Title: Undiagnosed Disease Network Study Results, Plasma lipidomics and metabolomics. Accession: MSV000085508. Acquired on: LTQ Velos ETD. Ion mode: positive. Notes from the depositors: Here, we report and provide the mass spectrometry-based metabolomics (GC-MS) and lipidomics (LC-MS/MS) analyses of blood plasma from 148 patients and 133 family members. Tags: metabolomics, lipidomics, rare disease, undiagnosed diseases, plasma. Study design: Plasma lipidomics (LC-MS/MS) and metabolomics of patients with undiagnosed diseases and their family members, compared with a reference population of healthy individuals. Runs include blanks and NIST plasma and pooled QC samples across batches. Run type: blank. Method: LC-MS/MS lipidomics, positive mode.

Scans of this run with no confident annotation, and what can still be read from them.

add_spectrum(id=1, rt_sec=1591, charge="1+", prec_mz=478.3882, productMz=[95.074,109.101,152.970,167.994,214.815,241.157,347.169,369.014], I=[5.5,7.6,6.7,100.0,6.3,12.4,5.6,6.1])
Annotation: Tentative composition C29H52NO4+. This scan alone may not settle the call.

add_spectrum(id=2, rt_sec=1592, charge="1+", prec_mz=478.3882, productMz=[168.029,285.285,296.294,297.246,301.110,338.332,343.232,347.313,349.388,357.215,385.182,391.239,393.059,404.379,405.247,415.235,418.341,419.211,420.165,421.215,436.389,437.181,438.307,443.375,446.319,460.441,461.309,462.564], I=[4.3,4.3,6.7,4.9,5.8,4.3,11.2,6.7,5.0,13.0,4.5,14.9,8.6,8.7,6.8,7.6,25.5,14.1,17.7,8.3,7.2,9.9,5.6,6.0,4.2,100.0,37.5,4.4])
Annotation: Tentative composition C29H52NO4+. This scan alone may not settle the call. Some main peaks are unassigned, so the spectrum may be mixed.

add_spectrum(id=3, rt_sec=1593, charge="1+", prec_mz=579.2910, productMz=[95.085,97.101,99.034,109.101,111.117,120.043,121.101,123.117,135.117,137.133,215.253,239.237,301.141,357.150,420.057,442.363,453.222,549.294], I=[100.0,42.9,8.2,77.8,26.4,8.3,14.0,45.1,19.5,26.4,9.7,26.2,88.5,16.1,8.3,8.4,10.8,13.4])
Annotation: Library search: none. Formula: undetermined. Small ions: 123.117 C9H15+, 111.117 C8H15+, 109.101 C8H13+, 97.101 C7H13+, 95.085 C7H11+.

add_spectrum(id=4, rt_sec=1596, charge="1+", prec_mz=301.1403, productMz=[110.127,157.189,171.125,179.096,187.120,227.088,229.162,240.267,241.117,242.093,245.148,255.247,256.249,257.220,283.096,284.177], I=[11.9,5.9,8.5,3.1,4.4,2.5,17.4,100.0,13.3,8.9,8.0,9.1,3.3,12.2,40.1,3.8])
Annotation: Ion formula C16H22NaO4+; adduct and structure open. This ion alone may not settle the call. Some main peaks are unassigned, so the spectrum may be mixed.

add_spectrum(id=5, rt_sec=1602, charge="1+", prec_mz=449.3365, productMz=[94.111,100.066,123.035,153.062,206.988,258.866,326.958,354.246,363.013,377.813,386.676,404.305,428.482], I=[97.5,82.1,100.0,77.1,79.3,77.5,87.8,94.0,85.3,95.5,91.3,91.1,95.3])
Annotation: Tentative composition C26H45N2O4+. This scan alone may not settle the call.

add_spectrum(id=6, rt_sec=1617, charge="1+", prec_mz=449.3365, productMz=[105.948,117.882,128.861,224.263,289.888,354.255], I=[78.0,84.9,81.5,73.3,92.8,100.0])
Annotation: Tentative composition C26H45N2O4+. This scan alone may not settle the call.

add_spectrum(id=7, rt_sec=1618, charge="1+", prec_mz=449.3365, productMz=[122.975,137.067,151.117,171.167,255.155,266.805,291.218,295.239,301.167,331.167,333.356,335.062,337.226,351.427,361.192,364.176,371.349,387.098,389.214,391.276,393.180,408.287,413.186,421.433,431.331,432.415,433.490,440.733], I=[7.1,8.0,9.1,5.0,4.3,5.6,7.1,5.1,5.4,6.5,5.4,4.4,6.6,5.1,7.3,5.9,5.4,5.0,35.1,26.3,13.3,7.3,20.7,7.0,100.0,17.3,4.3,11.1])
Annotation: Tentative composition C26H45N2O4+. Some main peaks are unassigned, so the spectrum may be mixed.

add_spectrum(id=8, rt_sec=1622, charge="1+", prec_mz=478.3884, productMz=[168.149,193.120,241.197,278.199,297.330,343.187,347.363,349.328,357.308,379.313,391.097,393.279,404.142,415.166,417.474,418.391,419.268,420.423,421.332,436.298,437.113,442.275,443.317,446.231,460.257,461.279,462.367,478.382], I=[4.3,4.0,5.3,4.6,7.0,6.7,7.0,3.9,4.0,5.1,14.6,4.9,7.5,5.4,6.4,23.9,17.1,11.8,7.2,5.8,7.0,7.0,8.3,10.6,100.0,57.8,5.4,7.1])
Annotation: Tentative composition C29H52NO4+. This scan alone may not settle the call. Some main peaks are unassigned, so the spectrum may be mixed.

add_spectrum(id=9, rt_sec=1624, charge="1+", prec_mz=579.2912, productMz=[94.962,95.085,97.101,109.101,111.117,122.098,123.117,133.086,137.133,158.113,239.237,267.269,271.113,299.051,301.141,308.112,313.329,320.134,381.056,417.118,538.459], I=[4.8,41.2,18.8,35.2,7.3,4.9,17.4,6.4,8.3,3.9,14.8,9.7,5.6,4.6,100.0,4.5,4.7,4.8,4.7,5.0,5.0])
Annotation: Fragments: 301.141 C16H22NaO4+, 109.101 C8H13+, 95.085 C7H11+. Tentative composition C32H44NaO8+.

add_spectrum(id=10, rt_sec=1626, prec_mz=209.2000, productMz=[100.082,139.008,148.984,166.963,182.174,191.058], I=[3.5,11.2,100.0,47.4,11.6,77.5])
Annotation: Tentative composition C13H25N2+. This scan alone may not settle the call. Some main peaks are unassigned, so the spectrum may be mixed.

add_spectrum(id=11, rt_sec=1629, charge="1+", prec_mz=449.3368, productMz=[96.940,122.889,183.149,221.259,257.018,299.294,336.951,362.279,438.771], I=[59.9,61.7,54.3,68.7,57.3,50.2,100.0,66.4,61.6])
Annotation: Tentative composition C26H45N2O4+. This scan alone may not settle the call.

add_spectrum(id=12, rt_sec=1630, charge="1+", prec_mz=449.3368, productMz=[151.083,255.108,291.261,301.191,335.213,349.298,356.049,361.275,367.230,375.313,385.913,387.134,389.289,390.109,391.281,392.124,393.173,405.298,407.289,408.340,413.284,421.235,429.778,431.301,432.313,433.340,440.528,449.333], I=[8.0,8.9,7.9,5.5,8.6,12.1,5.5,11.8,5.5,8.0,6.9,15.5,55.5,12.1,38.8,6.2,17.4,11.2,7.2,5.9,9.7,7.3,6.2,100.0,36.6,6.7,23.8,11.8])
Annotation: Fragments: 432.313 C26H42NO4+, 361.275 C23H37O3+. Tentative composition C26H45N2O4+.

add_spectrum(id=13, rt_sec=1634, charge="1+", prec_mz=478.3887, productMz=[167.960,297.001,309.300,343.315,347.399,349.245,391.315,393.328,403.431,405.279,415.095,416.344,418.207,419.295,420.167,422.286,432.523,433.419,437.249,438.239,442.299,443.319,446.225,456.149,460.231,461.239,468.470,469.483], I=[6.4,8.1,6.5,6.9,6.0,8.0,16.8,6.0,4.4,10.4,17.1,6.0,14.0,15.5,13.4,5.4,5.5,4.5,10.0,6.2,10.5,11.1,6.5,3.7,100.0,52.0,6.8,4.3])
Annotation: Tentative composition C29H52NO4+. This scan alone may not settle the call. Some main peaks are unassigned, so the spectrum may be mixed.

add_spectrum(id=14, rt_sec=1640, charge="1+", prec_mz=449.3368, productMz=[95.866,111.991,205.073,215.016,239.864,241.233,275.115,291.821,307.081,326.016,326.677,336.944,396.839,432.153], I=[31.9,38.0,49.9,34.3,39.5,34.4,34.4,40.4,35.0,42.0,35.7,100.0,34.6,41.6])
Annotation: Tentative composition C26H45N2O4+. This scan alone may not settle the call.

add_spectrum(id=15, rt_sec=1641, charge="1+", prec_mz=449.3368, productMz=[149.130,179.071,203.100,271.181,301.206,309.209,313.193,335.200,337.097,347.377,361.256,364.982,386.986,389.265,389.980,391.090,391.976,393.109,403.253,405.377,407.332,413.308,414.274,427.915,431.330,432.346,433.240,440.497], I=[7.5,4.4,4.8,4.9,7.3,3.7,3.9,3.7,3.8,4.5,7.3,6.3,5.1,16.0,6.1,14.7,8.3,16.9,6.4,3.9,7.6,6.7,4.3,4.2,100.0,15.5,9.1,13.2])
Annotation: Fragment formulas: 431.330 C26H43N2O3+, 179.071 C10H11O3+. Tentative composition C26H45N2O4+.
